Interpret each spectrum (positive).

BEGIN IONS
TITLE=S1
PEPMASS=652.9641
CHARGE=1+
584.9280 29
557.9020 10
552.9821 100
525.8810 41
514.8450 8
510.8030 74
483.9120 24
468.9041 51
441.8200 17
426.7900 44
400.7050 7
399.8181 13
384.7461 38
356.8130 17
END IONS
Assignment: Likely inorganic or metal-containing ion. Observed at 38.8 min.

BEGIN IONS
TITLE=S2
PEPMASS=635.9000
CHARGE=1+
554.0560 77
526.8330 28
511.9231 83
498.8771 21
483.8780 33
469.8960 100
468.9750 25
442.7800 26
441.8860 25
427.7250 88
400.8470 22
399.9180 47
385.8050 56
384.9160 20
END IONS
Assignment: Likely inorganic or metal-containing ion. Observed at 38.8 min.

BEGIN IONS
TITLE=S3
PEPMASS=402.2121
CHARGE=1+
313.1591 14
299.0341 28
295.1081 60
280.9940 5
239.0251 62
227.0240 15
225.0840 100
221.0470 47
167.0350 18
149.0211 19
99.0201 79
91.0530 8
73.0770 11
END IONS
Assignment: Likely siloxane background ion. A better scan would help confirm this. Observed at 38.8 min.

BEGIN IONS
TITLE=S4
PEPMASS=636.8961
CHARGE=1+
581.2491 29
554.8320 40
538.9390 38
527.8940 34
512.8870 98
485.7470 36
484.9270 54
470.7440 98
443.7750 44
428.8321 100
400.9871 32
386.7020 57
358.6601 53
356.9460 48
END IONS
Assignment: Likely inorganic or metal-containing ion. Observed at 38.8 min.

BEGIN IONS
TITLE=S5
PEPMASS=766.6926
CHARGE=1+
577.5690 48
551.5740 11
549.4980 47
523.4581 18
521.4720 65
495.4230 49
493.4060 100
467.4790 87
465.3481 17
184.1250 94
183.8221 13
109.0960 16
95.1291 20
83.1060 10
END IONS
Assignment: Tentative composition C47H92NO6+. Observed at 38.8 min.

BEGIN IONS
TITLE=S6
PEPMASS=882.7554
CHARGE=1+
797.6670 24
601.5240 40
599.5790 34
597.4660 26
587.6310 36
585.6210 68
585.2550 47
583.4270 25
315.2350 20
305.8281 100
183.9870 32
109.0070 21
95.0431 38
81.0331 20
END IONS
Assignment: Tentative composition C56H100NO6+. Observed at 38.8 min.

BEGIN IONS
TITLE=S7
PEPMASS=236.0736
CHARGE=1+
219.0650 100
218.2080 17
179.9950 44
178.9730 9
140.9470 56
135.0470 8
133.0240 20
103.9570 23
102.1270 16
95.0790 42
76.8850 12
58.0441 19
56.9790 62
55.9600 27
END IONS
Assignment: Tentative composition C12H14NO2S+. A better scan would help confirm this. Much of the strong signal is not assigned to this ion. Observed at 38.8 min.

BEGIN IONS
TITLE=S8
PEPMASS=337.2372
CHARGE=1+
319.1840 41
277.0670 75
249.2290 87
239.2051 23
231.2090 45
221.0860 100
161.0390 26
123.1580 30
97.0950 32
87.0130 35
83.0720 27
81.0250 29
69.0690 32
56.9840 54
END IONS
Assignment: Tentative composition C20H33O4+. Much of the strong signal is not assigned to this ion. Observed at 38.8 min.

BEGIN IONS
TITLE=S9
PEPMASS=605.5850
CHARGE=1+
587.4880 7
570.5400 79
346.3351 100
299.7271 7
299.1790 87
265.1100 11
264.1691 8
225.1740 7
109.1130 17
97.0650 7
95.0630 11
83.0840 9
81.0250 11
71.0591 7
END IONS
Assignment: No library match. Formula: undetermined. Observed at 38.8 min.

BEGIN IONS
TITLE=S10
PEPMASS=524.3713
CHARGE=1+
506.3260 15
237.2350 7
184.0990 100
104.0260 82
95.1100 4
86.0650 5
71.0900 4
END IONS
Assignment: The ion is C26H55NO7P+. A better scan would help confirm this. Observed at 38.8 min.

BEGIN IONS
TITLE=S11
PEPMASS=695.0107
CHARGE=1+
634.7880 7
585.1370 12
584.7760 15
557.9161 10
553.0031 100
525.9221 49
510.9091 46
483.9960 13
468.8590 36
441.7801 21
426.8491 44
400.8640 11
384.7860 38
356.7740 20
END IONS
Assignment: Likely inorganic or metal-containing ion. Observed at 38.8 min.

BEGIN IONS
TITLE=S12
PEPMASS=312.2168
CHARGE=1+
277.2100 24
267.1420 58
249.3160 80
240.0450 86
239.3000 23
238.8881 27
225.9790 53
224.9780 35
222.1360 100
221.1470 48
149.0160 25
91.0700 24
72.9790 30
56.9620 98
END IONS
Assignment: Tentative composition C17H30NO4+. Much of the strong signal is not assigned to this ion. Observed at 38.8 min.

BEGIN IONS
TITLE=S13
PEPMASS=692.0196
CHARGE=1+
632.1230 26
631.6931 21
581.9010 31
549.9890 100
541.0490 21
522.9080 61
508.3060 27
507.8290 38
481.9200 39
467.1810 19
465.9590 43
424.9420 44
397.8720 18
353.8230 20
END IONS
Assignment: Likely inorganic or metal-containing ion. Observed at 38.8 min.

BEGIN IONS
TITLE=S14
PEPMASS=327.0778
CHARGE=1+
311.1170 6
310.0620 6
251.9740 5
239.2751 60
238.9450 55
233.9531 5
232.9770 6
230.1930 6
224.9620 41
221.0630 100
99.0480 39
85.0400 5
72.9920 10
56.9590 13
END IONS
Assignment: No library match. Formula: undetermined. Observed at 38.8 min.

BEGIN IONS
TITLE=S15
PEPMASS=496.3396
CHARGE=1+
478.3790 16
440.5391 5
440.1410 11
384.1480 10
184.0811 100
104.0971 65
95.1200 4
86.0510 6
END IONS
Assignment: Tentative composition C24H51NO7P+. Observed at 38.9 min.

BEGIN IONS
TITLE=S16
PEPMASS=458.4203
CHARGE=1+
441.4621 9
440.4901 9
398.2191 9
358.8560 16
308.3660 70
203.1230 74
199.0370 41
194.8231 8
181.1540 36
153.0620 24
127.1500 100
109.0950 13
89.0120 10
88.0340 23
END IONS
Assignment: Tentative composition C27H56NO4+. Much of the strong signal is not assigned to this ion. Observed at 38.8 min.

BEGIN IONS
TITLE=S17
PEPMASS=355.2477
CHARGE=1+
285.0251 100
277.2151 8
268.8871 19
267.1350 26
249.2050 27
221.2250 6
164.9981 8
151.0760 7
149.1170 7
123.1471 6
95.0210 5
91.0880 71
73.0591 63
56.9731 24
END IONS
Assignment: Tentative composition C20H35O5+. Another ion of the same compound would help confirm this. Much of the strong signal is not assigned to this ion. Observed at 38.9 min.

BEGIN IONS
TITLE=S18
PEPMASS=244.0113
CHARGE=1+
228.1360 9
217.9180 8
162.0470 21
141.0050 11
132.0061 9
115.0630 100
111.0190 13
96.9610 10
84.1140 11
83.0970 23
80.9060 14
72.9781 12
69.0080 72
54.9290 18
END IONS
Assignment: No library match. Formula: undetermined. Observed at 38.8 min.

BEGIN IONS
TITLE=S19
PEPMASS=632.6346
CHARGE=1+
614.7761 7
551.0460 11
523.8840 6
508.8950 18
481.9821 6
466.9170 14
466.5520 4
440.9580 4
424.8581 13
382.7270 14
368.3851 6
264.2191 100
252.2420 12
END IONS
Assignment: Tentative composition C42H82NO2+. A better scan would help confirm this. Much of the strong signal is not assigned to this ion. Observed at 38.8 min.

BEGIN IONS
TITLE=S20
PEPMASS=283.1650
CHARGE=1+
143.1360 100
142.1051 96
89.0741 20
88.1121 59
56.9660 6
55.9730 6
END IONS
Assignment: Tentative composition C14H23N2O4+. A better scan would help confirm this. Much of the strong signal is not assigned to this ion. Observed at 38.8 min.

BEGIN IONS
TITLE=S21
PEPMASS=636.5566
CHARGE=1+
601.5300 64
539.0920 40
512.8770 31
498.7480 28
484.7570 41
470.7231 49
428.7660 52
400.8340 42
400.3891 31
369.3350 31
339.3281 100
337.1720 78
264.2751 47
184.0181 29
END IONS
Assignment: Tentative composition C39H74NO5+. A better scan would help confirm this. Much of the strong signal is not assigned to this ion. Observed at 38.8 min.

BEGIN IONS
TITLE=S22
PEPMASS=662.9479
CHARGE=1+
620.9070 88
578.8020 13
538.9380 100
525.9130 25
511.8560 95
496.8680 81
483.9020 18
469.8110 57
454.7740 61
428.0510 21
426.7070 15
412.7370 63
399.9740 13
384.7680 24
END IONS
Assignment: Likely inorganic or metal-containing ion. Observed at 38.8 min.

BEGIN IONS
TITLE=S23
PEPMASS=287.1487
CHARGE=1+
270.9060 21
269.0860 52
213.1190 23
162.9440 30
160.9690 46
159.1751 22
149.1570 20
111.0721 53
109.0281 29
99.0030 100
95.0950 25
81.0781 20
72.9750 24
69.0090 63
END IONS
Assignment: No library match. Formula: undetermined. Observed at 38.8 min.

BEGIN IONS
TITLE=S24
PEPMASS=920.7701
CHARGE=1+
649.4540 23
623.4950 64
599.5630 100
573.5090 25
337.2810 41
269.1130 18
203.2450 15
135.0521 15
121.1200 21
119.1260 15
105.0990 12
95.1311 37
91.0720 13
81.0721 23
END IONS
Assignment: The ion is C59H102NO6+. Much of the strong signal is not assigned to this ion. Observed at 38.9 min.

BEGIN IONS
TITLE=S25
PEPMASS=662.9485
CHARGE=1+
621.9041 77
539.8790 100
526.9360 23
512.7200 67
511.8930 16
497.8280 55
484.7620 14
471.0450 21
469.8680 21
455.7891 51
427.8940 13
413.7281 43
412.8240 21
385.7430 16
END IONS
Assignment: Likely inorganic or metal-containing ion. Observed at 38.8 min.

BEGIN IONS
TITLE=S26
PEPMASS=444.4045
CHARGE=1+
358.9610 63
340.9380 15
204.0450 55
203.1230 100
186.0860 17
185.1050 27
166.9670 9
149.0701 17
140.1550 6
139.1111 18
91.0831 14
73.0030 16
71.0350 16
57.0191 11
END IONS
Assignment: Tentative composition C26H54NO4+. Much of the strong signal is not assigned to this ion. Observed at 38.9 min.

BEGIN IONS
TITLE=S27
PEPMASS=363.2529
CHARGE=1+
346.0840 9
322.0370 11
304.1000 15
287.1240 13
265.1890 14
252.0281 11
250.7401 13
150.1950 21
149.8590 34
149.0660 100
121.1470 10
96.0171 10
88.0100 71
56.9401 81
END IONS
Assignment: Tentative composition C22H35O4+. Much of the strong signal is not assigned to this ion. Observed at 38.8 min.

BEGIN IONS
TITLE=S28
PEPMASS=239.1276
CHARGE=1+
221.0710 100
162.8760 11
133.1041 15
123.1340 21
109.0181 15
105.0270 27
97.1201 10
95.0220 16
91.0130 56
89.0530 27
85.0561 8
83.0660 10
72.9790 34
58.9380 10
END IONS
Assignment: Tentative composition C13H19O4+. Another ion of the same compound would help confirm this. Much of the strong signal is not assigned to this ion. Observed at 38.8 min.

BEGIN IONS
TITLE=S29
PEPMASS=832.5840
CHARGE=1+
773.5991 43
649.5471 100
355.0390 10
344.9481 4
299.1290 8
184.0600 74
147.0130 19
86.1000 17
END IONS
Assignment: Tentative composition C46H84NNaO8P+. A better scan would help confirm this. Observed at 38.9 min.

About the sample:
Sample origin: Homo sapiens
Instrument: Orbitrap Eclipse
Method: MS/MS in quadrupole linear ion trap
Material: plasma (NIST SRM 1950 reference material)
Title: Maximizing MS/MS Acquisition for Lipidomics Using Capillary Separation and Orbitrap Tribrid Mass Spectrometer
